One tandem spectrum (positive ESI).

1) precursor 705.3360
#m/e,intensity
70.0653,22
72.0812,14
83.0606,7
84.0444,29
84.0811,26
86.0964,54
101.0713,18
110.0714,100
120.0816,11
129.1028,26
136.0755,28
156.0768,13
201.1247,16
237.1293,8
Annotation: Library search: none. No formula scored well. Low-mass fragments fit 156.0768 C6H10N3O2+, 136.0755 C8H10NO+, 129.1028 C6H13N2O+, 110.0714 C5H8N3+, 101.0713 C4H9N2O+, 86.0964 C5H12N+, 84.0811 C5H10N+, 84.0444 C4H6NO+, 83.0606 C4H7N2+, 72.0812 C4H10N+, 70.0653 C4H8N+. The spectrum may be mixed. Retention 7.7 min. CE 32.

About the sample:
Mass spectrometer: Thermo Q Exactive HF-X Orbitrap
Run details: run type: pooled QC; chromatography: Reversed phase; Acquity UPLC HSS T3 C18 (100 x 2.1mm, 1.8um); material: Seminal plasma
Study: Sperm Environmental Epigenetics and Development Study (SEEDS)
